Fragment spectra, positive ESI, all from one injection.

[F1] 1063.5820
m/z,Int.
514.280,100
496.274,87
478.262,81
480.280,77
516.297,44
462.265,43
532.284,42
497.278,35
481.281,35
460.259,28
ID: Likely formula C26H45NO8S ([2M+H]+, ion C52H91N2O16S2+). Class: Steroids and steroid derivatives. Another ion of the same compound would help confirm this. Confidence 0.81. Retention time: 241 s.

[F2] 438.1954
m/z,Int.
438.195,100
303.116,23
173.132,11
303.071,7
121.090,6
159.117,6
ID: Tentative composition C24H30NaO6+. What was isolated is the M+1 isotope of that ion. Confidence 0.61. Retention time: 360 s.

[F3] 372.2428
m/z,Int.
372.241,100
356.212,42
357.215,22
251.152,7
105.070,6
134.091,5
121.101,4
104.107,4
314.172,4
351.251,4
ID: Fragments with one fitting formula: 121.101 C9H13+, 105.070 C8H9+, 104.107 C5H14NO+. Retention time: 386 s.

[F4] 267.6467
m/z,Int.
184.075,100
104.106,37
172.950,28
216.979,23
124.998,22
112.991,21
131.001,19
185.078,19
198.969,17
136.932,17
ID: No annotation. Retention time: 402 s.

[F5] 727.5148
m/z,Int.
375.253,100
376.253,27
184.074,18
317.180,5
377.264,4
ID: Tentative composition C42H72NaO8+. Confidence 0.86. Retention time: 445 s.

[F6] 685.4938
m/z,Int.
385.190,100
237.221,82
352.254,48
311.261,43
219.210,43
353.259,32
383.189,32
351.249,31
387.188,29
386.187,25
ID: Unassigned. Retention time: 457 s.

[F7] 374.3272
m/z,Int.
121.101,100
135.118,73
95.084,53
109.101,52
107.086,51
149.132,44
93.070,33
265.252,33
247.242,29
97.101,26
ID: Likely the lipid MG 18:1 (C21H40O4, [M+NH4]+). Confidence 0.81. Retention time: 494 s.
Annotated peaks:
  93.070 C7H9+
  95.084 C7H11+
  97.101 C7H13+
  107.086 C8H11+
  109.101 C8H13+
  121.101 C9H13+
  149.132 C11H17+
  247.242 C18H31+
  265.252 C18H33O+

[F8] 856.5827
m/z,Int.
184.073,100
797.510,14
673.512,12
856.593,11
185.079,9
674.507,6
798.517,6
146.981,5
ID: Likely formula C50H82NO8P ([M+H]+, ion C50H83NO8P+). Class: Glycerophospholipids. This scan alone may not settle the call. Confidence 0.91. Retention time: 528 s.
Annotated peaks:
  184.073 C5H15NO4P+
  797.510 C47H74O8P+ (loss of C3H9N)

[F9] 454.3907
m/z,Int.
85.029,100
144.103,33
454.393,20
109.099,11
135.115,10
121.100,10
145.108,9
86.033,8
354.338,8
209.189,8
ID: Tentative composition C27H52NO4+. Confidence 0.78. Retention time: 531 s.
Annotated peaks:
  85.029 C4H5O2+
  121.100 C9H13+
  135.115 C10H15+
  144.103 C7H14NO2+
  209.189 C14H25O+
  354.338 C22H44NO2+

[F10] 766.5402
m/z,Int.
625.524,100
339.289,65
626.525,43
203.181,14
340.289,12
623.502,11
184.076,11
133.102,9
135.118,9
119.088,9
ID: Ion formula C43H77NO8P+; adduct and structure open. Class: Glycerophospholipids. Confidence 1.00. Retention time: 599 s.
Annotated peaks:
  133.102 C10H13+
  184.076 C12H10NO+
  203.181 C15H23+
  339.289 C21H39O3+

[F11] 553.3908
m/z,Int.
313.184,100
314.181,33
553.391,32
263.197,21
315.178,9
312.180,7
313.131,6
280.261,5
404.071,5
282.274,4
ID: Tentative composition C30H58NaO5S+. Confidence 0.67. Retention time: 630 s.
Annotated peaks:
  313.184 C17H29O3S+
  553.391 precursor
Candidates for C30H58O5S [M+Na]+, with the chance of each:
  35% Didodecyl 3,3'-sulphinylbispropionate, CCCCCCCCCCCCOC(=O)CC[S+]([O-])CCC(=O)OCCCCCCCCCCCC
  65% something else

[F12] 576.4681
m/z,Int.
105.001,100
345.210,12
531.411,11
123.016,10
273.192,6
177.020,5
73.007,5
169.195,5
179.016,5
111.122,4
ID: Tentative composition C32H66NO5S+. Confidence 0.72. Retention time: 630 s.
Annotated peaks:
  105.001 C3H5O2S+
  169.195 C12H25+
  177.020 C6H9O4S+
  531.411 C30H59O5S+ (loss of C2H7N)

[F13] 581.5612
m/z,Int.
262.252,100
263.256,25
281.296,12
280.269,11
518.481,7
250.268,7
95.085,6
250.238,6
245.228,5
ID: Likely formula C36H69NO3 ([M+NH4]+, ion C36H73N2O3+). This scan alone may not settle the call. Confidence 0.88. Retention time: 661 s.
Annotated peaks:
  95.085 C7H11+
  262.252 C18H32N+
  281.296 C18H37N2+

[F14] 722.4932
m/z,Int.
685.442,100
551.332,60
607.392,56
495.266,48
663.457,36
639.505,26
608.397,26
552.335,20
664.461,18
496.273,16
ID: Ranked ion formulas (unconfirmed): C37H73NO10P+, score 0.17. Retention time: 707 s.

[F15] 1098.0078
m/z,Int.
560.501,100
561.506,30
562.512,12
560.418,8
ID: Ion formula C68H134N2NaO6+; adduct and structure open. Another ion of the same compound would help confirm this. Some main peaks are unassigned, so the spectrum may be mixed. Retention time: 721 s.

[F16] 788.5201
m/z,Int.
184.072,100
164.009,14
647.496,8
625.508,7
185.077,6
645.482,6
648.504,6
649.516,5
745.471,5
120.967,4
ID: Tentative composition C43H76NNaO8P+. Confidence 0.59. Retention time: 789 s.
Annotated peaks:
  120.967 C2H2O4P+
  745.471 C41H71NaO8P+ (loss of C2H5N)

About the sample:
Species: Mus musculus
Acquired on: maXis
Background: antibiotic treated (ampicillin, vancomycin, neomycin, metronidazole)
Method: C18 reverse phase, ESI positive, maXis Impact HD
Health: healthy
Treatment: gavage of Glycocholic acid
Extract: methanol-water (7:3)
Material: gall bladder
Study: Antibiotic Mice All Tissue
Repository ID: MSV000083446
